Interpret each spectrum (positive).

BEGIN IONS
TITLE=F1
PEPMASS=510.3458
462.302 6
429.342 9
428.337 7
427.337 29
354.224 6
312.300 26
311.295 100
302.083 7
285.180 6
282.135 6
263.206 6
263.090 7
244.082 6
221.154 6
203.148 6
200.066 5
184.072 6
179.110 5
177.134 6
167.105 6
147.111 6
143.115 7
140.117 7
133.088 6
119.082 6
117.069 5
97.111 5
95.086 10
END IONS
Low-mass fragments fit 117.069 C9H9+, 95.086 C7H11+. tR 411 s.

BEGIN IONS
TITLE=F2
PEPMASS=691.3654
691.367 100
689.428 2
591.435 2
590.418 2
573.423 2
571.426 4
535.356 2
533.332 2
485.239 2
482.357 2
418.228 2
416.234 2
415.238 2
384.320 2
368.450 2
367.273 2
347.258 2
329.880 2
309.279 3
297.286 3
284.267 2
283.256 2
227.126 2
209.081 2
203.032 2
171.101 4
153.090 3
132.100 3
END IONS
Tentative composition C35H56NaO12+. This scan alone may not settle the call. tR 412 s.

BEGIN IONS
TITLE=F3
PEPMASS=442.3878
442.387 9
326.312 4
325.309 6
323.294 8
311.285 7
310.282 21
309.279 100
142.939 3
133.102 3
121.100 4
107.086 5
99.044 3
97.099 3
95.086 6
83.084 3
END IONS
Tentative composition C26H52NO4+. This scan alone may not settle the call. Confidence 0.74. tR 414 s.
Peak assignments: 442.387 C26H52NO4+ precursor | 325.309 C21H41O2+ | 323.294 C21H39O2+ | 309.279 C20H37O2+ | 107.086 C8H11+ | 95.086 C7H11+
Possible structures for C26H48O4 [M+NH4]+ (probability): 2-[(2S,6S)-2,6-dihydroxyhenicosyl]-2,3-dihydropyran-6-one, CCCCCCCCCCCCCCCC(O)CCCC(O)CC1CC=CC(=O)O1 (0.09) | 2-[(4R,6S)-4,6-dihydroxyhenicosyl]-2,3-dihydropyran-6-one, CCCCCCCCCCCCCCCC(O)CC(O)CCCC1CC=CC(=O)O1 (0.05) | 9-acetyloxytetracos-13-enoic acid, CCCCCCCCCCC=CCCCC(CCCCCCCC(=O)O)OC(C)=O (0.04) | other (0.82)

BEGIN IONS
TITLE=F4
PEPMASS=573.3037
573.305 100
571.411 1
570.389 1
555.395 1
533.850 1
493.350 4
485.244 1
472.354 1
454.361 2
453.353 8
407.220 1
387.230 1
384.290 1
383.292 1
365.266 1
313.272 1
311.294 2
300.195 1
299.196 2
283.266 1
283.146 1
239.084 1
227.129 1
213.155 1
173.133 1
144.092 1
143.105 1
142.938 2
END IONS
Tentative composition C25H50O12P+. tR 429 s.

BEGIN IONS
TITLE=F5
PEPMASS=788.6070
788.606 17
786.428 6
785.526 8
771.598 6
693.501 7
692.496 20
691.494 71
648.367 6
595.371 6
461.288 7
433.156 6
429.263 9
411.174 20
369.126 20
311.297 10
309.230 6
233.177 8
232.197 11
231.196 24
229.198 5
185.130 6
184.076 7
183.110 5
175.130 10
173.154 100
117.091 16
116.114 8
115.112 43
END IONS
C40H86NO13+; most likely C40H82O13 as [M+NH4]+. No structure assigned. Likely class: Organooxygen compounds. This scan alone may not settle the call. Confidence 0.81. tR 434 s.
Peak assignments: 788.606 C40H86NO13+ precursor | 429.263 C26H37O5+ | 231.196 C13H27O3+ | 184.076 C12H10NO+ | 173.154 C10H21O2+ | 117.091 C6H13O2+ | 115.112 C7H15O+
Possible structures for C40H82O13 [M+NH4]+ (probability): CCCCOCC(C)OCC(C)OCC(C)OCC(C)OCC(C)OCC(C)OCC(C)OCC(C)OCC(C)OCC(C)OCC(C)OCC(C)O (0.40) | CCCCOC(C)COC(C)COC(C)COC(C)COC(C)COC(C)COC(C)COC(C)COC(C)COC(C)COC(C)COC(C)CO (0.12) | other (0.48)

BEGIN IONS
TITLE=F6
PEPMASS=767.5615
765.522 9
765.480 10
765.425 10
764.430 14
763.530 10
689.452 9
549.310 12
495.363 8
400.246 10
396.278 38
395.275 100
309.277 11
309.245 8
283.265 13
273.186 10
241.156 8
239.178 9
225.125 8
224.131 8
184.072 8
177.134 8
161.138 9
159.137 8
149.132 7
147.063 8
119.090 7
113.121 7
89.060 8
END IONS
Low-mass fragments fit 149.132 C11H17+, 89.060 C4H9O2+. tR 449 s.

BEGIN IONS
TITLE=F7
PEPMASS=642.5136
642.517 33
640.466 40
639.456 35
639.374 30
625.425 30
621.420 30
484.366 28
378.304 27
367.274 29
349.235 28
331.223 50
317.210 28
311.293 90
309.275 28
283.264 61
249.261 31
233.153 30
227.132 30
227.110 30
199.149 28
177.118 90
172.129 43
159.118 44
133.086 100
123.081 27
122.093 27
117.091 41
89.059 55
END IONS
Tentative composition C33H72NO10+. tR 451 s.

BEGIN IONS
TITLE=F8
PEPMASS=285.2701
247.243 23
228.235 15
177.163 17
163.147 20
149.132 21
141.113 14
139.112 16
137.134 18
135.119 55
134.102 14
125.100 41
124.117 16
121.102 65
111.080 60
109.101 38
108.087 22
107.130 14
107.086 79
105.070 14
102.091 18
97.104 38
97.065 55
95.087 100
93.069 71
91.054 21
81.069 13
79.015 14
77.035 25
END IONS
Low-mass fragments fit 81.069 C6H9+. tR 461 s.

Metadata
Organism or sample type: Homo sapiens
Acquired on: maXis
Study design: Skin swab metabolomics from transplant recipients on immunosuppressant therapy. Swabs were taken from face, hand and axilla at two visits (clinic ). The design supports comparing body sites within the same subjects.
Extract: methanol 100%
Treatment: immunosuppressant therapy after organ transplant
Side: Left
Time: clinic visit
Material: hand skin swab
Clinical group: transplant recipients, chronic illness
Method: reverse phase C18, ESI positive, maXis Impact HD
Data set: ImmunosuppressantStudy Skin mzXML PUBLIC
